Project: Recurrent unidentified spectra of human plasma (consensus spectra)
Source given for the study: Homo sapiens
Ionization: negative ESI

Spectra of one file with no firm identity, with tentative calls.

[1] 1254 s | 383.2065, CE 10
201.0757 38 C9H13O5-
305.1749 33 C18H25O4- (C2H6O3 lost)
321.2063 21 C19H29O4- (CH2O3 lost)
365.1963 29 C20H29O6- (H2O lost)
383.2065 999 precursor
Assignment: Tentative composition C20H31O7-. Class: Prenol lipids.
Structure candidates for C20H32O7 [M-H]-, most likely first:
0.06 CC(C)C1(O)CC2(O)C3(C)CC4(O)OC(C5(O)C(C)CCC53O)C2(O)C41C
0.05 C=C1CCC2C(C)(CC(O)C(O)C2(C)CO)C1CC=C(C(=O)O)C(O)CO (in silico)
0.89 other

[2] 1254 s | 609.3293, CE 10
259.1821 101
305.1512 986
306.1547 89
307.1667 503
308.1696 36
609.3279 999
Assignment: Candidate ion formulas, none certain: C33H45N4O7-, score 0.12.

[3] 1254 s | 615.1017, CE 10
439.0693 158 C19H19O10S-
440.0726 20
535.1438 106 C25H27O13- (SO3 lost)
536.1488 16
615.1010 999 precursor
Assignment: Tentative composition C25H27O16S-.

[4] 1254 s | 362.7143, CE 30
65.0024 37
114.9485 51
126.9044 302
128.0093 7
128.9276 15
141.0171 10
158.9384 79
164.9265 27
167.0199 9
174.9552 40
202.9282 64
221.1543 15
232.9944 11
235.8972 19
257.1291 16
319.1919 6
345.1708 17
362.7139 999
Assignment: Reads as inorganic or metal-containing ion.

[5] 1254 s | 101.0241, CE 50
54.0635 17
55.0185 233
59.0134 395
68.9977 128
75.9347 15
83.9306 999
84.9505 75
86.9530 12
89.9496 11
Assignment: Tentative composition C4H5O3-.

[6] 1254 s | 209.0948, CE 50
78.9591 999 O3P-
151.0160 27
153.0319 11
178.2346 11
Assignment: C8H18O4P-; most likely C8H19O4P as [M-H]-. No structure assigned. Class: Organic phosphoric acids and derivatives.
Structure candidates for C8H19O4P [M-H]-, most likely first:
0.26 Di-n-butyl phosphate, CCCCOP(=O)(O)OCCCC
0.12 Octyl dihydrogen phosphate, CCCCCCCCOP(=O)(O)O
0.62 other

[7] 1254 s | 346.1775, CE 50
71.0255 102 C2H3N2O-
85.0411 105 C3H5N2O-
87.0567 103 C3H7N2O-
98.0125 80
108.0332 753 C5H4N2O-•
109.0408 116 C5H5N2O-
113.0359 814 C4H5N2O2-
123.0441 207 C7H7O2-
124.0519 999 C5H6N3O-
128.0720 409 C6H10NO2-
138.0928 173 C8H12NO-
156.1032 135 C8H14NO2-
181.0985 99 C9H13N2O2-
182.0825 78 C9H12NO3-
199.0879 396 C12H11N2O-
222.0886 189 C10H12N3O3-
237.1121 105 C13H17O4-
242.0933 77 C13H12N3O2-
Assignment: Tentative composition C18H24N3O4-.

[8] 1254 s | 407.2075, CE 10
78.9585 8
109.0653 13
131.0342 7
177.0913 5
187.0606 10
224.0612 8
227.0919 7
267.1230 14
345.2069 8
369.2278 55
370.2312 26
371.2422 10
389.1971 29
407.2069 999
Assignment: Tentative composition C22H31O7-.

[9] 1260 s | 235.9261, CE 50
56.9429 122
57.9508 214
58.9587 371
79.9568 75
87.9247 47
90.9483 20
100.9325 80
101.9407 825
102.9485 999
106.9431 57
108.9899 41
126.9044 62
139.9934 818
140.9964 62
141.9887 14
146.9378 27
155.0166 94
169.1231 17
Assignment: Reads as inorganic or metal-containing ion.

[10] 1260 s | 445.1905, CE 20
74.0249 13
113.0245 35 C5H5O3-
175.0248 8 C6H7O6-
193.0353 13 C6H9O7-
400.0705 6
445.1897 999 precursor
Assignment: C21H33O8S-; most likely C21H34O8S as [M-H]-. No structure assigned. Class: Steroids and steroid derivatives. This scan alone may not settle the call.
Structure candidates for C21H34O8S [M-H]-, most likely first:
0.06 CC12CCC(O)CC1CCC1C2C(OS(=O)(=O)O)CC2(C)C1CCC2(O)C(=O)CO (in silico)
0.04 Ptilosteroid A, C=CC1C(O)C(O)C2C3CCC4C(O)C(O)C(OS(=O)(=O)O)CC4(C)C3CCC12C
0.03 CC12CCC(OS(=O)(=O)O)CC1CCC1C2C(O)CC2(C)C1CCC2(O)C(=O)CO (in silico)
0.87 other

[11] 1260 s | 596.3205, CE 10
226.0176 85
532.3049 12
536.2987 951 C25H47NO9P- (C2H4O2 lost)
537.3015 175
596.3198 999 precursor
Assignment: Tentative composition C27H51NO11P-.

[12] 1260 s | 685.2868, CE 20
75.0084 34 C2H3O3-
85.0290 14 C4H5O2-
113.0241 55 C5H5O3-
157.0138 19 C6H5O5-
175.0242 24 C6H7O6-
193.0346 16 C6H9O7-
331.1756 6 C16H27O7-
685.2857 999 precursor
Assignment: C36H45O13-; most likely C36H46O13 as [M-H]-. No structure assigned.

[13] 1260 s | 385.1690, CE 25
96.9601 66 HO4S-
355.1582 7 C18H27O5S- (CH2O lost)
385.1686 999 precursor
Assignment: C19H29O6S-; most likely C19H30O6S as [M-H]-. No structure assigned. Class: Steroids and steroid derivatives.
Structure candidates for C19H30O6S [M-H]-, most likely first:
0.10 CC12CCC(OS(=O)(=O)O)CC1=CCC1C2CCC2(C)C(O)C(O)CC12
0.08 CC12CCC3C(CCC4C(O)C(OS(=O)(=O)O)CCC43C)C1CCC2=O
0.08 11-beta-Hydroxyandrosterone-3-sulfate, CC12CC(O)C3C(CCC4CC(OS(=O)(=O)O)CCC43C)C1CCC2=O
0.03 CC12CCC(O)CC1=CC(O)C1C2CCC2(C)C(OS(=O)(=O)O)CCC12
0.71 other

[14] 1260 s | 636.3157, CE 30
113.0248 53 C5H5O3-
125.0978 263 C8H13O-
152.9966 65
165.1291 348 C11H17O-
168.0437 191 C4H11NO4P-
183.1396 141 C11H19O2-
187.0981 999 C9H15O4-
188.1012 53
201.1139 85 C10H17O4-
209.1184 42 C12H17O3-
224.0698 153 C7H15NO5P-
227.1293 179 C12H19O4-
258.1716 82 C13H24NO4-
351.2192 76
394.1640 105 C16H29NO8P-
434.1965 72
576.2966 49
636.3173 46 precursor
Assignment: Tentative composition C29H51NO12P-.

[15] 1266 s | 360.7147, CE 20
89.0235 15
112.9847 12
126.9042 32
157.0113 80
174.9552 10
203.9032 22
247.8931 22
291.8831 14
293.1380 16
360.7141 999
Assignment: Reads as inorganic or metal-containing ion.

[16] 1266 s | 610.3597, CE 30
74.0244 55 C2H4NO2-
113.0236 16 C5H5O3-
125.0965 18 C8H13O-
126.0992 6
131.0337 8
199.1328 11 C11H19O3-
200.1359 6
201.1122 14 C10H17O4-
202.1157 14
285.1233 6
313.1549 7
610.3589 999 precursor
Assignment: Tentative composition C32H52NO10-.
Structure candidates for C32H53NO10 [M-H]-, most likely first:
0.39 CC(CCC(=O)NCC(=O)O)C1CCC2C3CCC4CC(OC5OC(CO)C(O)C(O)C5O)CCC4(C)C3CC(O)C12C
0.05 CC(CCCNCC(=O)O)C1CCC2C3C(O)CC4CC(OC5OC(C(=O)O)C(O)C(O)C5O)CCC4(C)C3CCC12C
0.03 CC(CCC(=O)NCC(=O)O)C1CCC2C3C(O)CC4CC(OC5OC(CO)C(O)C(O)C5O)CCC4(C)C3CCC12C (in silico)
0.53 other

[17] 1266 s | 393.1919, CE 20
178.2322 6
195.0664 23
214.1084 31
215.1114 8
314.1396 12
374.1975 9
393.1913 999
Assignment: Tentative composition C21H29O7-.

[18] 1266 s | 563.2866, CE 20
85.0291 7 C4H5O2-
113.0238 61 C5H5O3-
157.0864 21 C8H13O3-
171.1017 21 C9H15O3-
175.0240 39 C6H7O6-
193.0349 53 C6H9O7-
291.8835 5
359.8704 21
387.1325 6
464.8017 5
504.3074 22
563.2855 999 precursor
Assignment: Tentative composition C30H43O10-.

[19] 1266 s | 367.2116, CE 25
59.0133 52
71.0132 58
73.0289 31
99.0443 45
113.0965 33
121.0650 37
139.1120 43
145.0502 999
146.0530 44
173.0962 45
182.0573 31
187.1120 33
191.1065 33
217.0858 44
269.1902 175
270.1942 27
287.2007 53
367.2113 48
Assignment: Candidate ion formulas, none certain: C20H31O6-, score 0.44. Low-mass fragments fit 71.0132 C3H3O2-, 59.0133 C2H3O2-.

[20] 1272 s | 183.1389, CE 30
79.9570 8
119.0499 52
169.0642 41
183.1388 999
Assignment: C11H19O2-; most likely C11H20O2 as [M-H]-. No structure assigned.

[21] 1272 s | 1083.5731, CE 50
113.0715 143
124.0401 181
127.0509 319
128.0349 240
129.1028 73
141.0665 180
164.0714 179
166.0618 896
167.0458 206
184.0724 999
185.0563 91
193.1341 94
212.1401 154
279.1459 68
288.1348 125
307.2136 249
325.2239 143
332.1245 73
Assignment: Low-mass fragments fit 141.0665 C6H9N2O2-, 129.1028 C6H13N2O-, 128.0349 C5H6NO3-, 127.0509 C5H7N2O2-, 124.0401 C6H6NO2-, 113.0715 C5H9N2O-.

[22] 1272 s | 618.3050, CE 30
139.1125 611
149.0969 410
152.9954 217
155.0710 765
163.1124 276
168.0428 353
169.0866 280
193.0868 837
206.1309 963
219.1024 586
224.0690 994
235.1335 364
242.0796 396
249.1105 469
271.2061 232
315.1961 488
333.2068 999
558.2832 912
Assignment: Neutral losses: C2H4O2 to 558.2832. Low-mass fragments fit 163.1124 C11H15O-, 155.0710 C8H11O3-, 149.0969 C10H13O-, 139.1125 C9H15O-.

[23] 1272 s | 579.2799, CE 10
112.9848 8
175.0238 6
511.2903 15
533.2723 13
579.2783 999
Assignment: Tentative composition C30H43O11-.

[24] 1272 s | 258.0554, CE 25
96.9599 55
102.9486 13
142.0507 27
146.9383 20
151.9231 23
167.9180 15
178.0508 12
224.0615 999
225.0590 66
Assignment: Ion formula C9H12N3O4S-; adduct and structure open. This scan alone may not settle the call. Much of the strong signal is not assigned to this ion.

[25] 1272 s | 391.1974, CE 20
75.0078 34 C2H3O3-
85.0286 19 C4H5O2-
87.0442 26 C4H7O2-
102.9562 14
113.0236 34 C5H5O3-
174.9552 51
175.0238 16 C6H7O6-
193.0345 29 C6H9O7-
215.1649 34 C12H23O3-
232.8908 26
276.8798 19
323.0811 22
391.1970 999 precursor
Assignment: Tentative composition C18H31O9-.
